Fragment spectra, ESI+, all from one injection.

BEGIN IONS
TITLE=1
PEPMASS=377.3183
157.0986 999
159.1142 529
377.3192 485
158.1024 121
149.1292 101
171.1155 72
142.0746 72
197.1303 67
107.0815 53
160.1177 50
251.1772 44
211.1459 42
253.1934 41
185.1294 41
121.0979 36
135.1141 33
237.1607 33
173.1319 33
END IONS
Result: Ion formula probably C28H41+. This scan alone may not settle the call. Much of the strong signal is not assigned to this ion. Eluted at 8.1 min.

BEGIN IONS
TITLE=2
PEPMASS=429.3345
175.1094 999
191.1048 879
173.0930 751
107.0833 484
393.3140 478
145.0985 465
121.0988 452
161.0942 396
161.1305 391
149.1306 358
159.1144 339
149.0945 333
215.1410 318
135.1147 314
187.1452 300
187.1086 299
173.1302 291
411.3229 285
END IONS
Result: Composition C28H45O3+; not identified further. This scan alone may not settle the call. Much of the strong signal is not assigned to this ion. Eluted at 8.1 min.

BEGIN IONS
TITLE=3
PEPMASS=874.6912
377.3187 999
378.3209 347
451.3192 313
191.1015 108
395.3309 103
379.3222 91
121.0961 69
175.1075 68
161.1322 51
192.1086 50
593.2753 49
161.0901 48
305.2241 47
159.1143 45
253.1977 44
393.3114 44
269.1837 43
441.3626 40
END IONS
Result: Ion formula probably C56H92NO6+. (p = 0.53). Eluted at 8.1 min.
Peak assignments: 451.3192 = C30H43O3+; 395.3309 = C28H43O+; 377.3187 = C28H41+; 161.1322 = C12H17+

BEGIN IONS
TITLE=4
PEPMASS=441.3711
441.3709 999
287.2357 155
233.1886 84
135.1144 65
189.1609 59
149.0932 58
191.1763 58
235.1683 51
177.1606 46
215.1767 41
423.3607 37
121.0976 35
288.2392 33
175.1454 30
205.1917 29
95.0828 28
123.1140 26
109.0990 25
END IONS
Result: Composition C30H49O2+; not identified further. This scan alone may not settle the call. Eluted at 8.2 min.

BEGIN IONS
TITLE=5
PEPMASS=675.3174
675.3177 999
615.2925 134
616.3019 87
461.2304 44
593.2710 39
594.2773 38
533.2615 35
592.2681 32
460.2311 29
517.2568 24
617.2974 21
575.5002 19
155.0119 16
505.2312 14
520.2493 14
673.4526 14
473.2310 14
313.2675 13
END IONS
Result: Ion formula probably C40H43N4O6+. This scan alone may not settle the call. Eluted at 8.2 min.

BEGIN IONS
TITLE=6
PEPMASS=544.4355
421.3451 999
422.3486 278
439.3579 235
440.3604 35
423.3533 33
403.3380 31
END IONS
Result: Ion C34H58NO4+, likely [M+NH4]+ of C34H54O4; structure open. Much of the strong signal is not assigned to this ion. Eluted at 8.3 min.

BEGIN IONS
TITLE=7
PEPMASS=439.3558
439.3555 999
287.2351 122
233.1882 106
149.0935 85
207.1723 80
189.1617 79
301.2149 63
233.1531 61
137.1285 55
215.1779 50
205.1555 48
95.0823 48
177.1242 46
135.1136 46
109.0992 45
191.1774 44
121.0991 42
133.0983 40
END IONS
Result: Composition C30H47O2+; not identified further. This scan alone may not settle the call. Eluted at 8.3 min.

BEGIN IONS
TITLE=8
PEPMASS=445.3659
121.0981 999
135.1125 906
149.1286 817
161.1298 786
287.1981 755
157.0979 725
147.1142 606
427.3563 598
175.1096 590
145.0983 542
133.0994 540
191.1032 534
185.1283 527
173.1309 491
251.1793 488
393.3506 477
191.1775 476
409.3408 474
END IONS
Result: Ion C29H49O3+, likely [M+H]+ of C29H48O3; structure open. Much of the strong signal is not assigned to this ion. Eluted at 8.3 min.

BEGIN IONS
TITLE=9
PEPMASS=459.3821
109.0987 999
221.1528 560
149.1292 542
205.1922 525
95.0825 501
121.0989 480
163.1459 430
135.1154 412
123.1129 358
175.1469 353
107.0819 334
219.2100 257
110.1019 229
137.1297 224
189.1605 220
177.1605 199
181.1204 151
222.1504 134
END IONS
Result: Ion formula probably C30H51O3+. Another ion of the same compound would help confirm this. Much of the strong signal is not assigned to this ion. Eluted at 8.4 min.

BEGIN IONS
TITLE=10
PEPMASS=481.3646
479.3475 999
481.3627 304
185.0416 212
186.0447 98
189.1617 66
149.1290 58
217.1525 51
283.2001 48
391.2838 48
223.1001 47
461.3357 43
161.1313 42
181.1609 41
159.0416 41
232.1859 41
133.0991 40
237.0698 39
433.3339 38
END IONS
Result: Composition C30H50NaO3+; not identified further. Another ion of the same compound would help confirm this. Eluted at 8.4 min.

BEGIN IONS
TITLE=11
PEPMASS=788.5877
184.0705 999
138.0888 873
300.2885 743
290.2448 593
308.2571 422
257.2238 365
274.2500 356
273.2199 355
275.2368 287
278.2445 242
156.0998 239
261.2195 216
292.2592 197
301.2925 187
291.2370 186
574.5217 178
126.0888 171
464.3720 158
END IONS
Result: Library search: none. No confident formula. Eluted at 8.4 min.

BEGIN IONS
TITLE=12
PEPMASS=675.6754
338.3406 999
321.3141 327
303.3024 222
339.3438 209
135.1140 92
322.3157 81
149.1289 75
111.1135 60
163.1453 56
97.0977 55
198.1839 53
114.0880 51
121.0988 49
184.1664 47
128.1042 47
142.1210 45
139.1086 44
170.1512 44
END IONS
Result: Tentatively the lipid FA 22:1 amide (C22H43NO, [2M+H]+). Another ion of the same compound would help confirm this. (p = 0.52). Eluted at 8.4 min.
Peak assignments: 338.3406 = C22H44NO+; 321.3141 = C22H41O+; 149.1289 = C6H17N2O2+

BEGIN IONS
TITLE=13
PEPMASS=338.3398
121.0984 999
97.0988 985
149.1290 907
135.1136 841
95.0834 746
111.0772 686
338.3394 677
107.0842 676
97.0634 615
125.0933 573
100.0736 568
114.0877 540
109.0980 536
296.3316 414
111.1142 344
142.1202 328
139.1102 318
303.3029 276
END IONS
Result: Ion formula probably C22H44NO+. This scan alone may not settle the call. Much of the strong signal is not assigned to this ion. Eluted at 8.4 min.

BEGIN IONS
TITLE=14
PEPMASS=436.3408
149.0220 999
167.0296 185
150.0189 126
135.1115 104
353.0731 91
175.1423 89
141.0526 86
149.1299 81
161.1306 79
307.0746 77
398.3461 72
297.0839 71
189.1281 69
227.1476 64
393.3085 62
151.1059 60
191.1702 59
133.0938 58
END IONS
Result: Ion formula probably C26H46NO4+. Eluted at 8.4 min.

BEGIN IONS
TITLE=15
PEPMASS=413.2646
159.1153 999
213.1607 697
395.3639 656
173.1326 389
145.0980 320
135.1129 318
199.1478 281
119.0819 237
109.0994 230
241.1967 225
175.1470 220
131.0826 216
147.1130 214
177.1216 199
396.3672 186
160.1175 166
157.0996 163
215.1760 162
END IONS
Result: Composition C24H38NaO4+; not identified further. This scan alone may not settle the call. Eluted at 8.5 min.

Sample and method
Source: Atta texana
MS platform: maXis
Study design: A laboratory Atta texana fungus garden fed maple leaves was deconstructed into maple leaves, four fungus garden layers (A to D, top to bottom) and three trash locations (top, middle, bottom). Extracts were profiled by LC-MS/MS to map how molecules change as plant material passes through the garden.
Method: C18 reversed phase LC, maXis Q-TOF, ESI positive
Extract: dichloromethane-methanol (2:1)
Material: fungus garden
Setting: fungus garden layer B
Project: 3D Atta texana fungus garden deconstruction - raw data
Tags: Atta texana, Fungus-growing Atta texana
